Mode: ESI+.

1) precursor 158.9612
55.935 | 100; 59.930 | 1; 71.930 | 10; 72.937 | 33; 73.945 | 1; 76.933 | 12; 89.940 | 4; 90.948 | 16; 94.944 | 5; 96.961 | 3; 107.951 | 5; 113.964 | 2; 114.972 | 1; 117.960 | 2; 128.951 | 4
Reads as inorganic or metal-containing ion. Estimated probability 0.80. RT = 6.5 min

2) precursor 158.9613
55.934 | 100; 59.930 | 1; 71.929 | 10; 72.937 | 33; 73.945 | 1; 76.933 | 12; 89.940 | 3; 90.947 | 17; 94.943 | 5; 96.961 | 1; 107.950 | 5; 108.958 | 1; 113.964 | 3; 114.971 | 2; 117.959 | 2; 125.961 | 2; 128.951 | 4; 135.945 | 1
Reads as inorganic or metal-containing ion. Estimated probability 0.80. RT = 6.6 min

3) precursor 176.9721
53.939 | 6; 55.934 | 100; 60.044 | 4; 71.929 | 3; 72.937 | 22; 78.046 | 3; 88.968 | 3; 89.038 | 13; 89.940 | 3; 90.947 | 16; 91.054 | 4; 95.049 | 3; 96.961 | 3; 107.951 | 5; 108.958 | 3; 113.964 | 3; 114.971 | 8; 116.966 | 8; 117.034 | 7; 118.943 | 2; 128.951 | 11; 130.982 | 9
Reads as inorganic or metal-containing ion. Estimated probability 0.80. RT = 6.6 min

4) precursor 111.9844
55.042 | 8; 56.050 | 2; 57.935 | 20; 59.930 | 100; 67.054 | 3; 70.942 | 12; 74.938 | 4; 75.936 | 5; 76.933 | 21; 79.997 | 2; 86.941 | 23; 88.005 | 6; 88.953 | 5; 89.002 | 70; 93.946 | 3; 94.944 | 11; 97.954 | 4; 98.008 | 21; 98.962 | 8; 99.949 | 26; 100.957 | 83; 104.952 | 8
Reads as inorganic or metal-containing ion. Estimated probability 0.80. RT = 6.5 min

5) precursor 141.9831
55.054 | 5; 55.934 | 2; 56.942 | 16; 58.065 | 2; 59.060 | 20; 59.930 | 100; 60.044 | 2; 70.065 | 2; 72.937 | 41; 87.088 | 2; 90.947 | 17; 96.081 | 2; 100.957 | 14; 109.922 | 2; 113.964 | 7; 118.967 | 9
Reads as inorganic or metal-containing ion. Estimated probability 0.80. RT = 6.5 min

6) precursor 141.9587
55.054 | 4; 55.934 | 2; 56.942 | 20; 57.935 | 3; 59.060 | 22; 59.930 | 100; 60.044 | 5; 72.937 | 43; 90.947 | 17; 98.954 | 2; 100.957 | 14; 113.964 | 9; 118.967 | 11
Reads as inorganic or metal-containing ion. Estimated probability 0.80. RT = 6.6 min

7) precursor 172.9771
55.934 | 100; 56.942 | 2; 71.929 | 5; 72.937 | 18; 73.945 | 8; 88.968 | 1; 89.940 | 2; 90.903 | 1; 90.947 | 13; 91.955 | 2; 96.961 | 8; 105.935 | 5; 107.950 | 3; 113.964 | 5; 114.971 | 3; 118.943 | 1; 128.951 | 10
Reads as inorganic or metal-containing ion. Estimated probability 0.80. RT = 6.6 min

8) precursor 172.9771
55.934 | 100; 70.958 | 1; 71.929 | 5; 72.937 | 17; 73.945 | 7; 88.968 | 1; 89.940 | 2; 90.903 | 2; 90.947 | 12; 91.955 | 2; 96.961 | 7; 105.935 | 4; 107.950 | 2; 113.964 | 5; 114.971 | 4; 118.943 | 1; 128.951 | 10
Reads as inorganic or metal-containing ion. Estimated probability 0.80. RT = 6.6 min

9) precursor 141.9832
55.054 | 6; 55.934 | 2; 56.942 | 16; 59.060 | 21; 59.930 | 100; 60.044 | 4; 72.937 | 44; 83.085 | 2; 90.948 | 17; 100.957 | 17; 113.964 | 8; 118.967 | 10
Reads as inorganic or metal-containing ion. Estimated probability 0.80. RT = 6.6 min

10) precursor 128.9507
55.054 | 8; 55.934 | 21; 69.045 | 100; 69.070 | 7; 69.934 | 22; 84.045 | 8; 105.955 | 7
Ion formula probably C2H3Cl2O2+. This spectrum alone may not be enough to confirm it. Some main peaks are unassigned, so the spectrum may be mixed. RT = 6.6 min

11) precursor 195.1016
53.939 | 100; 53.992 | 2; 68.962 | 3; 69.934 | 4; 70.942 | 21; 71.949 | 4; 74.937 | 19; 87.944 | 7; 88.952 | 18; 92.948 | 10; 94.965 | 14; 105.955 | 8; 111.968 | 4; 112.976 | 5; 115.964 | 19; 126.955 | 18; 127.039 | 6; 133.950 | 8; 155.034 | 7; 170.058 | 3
The ion is C11H15O3+. This scan alone may not settle the call. Some main peaks are unassigned, so the spectrum may be mixed. RT = 6.6 min

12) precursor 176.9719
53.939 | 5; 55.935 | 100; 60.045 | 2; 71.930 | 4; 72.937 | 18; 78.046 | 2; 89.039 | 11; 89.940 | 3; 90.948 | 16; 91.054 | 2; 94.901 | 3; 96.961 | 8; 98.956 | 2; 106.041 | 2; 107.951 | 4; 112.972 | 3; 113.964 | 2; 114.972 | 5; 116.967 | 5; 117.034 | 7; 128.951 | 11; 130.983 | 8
Reads as inorganic or metal-containing ion. Estimated probability 0.80. RT = 6.5 min

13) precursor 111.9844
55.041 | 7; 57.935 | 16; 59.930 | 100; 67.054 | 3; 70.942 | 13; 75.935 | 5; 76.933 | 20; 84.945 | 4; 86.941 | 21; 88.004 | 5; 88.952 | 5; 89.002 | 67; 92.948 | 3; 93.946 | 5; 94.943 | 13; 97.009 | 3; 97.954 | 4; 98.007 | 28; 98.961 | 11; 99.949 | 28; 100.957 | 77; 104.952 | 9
Reads as inorganic or metal-containing ion. Estimated probability 0.80. RT = 6.6 min

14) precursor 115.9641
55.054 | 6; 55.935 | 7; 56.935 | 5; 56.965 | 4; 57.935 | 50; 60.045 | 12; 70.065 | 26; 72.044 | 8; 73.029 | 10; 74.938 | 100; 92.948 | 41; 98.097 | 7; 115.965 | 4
Probably not a sample metabolite as such: nickel adduct ion, NiC2H4NO+. Estimated probability 0.86. RT = 6.6 min

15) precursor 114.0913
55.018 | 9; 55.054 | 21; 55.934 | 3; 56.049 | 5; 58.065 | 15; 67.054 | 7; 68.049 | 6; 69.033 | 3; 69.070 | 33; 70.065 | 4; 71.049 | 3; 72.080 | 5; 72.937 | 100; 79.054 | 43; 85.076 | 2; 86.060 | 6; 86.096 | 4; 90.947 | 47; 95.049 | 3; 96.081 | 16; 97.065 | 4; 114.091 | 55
C6H12NO+; most likely C6H11NO as [M+H]+. No structure assigned. RT = 6.5 min

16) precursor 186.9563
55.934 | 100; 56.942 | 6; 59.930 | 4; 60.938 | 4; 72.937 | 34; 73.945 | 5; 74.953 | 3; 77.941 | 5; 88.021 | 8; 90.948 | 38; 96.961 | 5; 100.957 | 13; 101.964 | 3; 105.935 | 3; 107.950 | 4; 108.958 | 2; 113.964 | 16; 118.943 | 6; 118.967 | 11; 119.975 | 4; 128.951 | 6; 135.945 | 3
Reads as inorganic or metal-containing ion. Estimated probability 0.80. RT = 6.6 min

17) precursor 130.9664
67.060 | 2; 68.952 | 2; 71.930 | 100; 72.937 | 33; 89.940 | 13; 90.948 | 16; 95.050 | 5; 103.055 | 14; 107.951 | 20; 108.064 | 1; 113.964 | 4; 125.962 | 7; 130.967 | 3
Reads as inorganic or metal-containing ion. Estimated probability 0.80. RT = 6.6 min

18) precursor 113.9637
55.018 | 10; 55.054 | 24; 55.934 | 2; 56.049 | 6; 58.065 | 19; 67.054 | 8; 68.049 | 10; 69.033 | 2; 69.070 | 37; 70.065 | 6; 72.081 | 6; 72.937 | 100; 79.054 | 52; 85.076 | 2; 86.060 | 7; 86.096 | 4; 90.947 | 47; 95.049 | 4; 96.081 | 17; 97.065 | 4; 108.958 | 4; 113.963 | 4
Probably not a sample metabolite as such: iron adduct ion, FeC2H4NO+. This scan alone may not settle the call. Estimated probability 0.95. RT = 6.5 min

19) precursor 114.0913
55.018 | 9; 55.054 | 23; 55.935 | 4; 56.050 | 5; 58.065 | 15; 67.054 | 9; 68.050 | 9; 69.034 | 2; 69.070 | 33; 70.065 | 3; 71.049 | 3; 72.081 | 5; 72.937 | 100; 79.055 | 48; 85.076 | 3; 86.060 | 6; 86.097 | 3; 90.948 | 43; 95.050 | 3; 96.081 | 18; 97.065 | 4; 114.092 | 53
C6H12NO+; most likely C6H11NO as [M+H]+. No structure assigned. RT = 6.6 min

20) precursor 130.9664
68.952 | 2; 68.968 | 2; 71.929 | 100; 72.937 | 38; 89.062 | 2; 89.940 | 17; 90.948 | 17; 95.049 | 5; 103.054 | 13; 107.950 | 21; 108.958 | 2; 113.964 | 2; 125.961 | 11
Reads as inorganic or metal-containing ion. Estimated probability 0.80. RT = 6.5 min

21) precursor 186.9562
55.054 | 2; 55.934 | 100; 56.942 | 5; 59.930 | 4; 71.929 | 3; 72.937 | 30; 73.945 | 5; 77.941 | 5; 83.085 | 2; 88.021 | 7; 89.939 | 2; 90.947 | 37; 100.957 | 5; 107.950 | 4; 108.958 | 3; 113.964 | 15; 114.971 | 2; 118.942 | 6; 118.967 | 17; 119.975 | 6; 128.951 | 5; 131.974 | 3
Reads as inorganic or metal-containing ion. Estimated probability 0.80. RT = 6.5 min

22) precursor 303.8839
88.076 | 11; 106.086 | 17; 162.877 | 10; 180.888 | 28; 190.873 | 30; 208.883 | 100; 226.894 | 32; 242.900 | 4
Reads as inorganic or metal-containing ion. Estimated probability 0.80. RT = 6.5 min

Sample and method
Organism: Piper
Mass spectrometer: Orbitrap ID-X
Preparation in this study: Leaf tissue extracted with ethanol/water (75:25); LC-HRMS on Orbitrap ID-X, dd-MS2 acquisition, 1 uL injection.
Sample metadata: extract: ethanol/water 75:25; material: leaf; method: LC-HRMS Orbitrap ID-X, dd-MS2, 1 uL injection
Title: Piper Plants LC-HRMS Screening
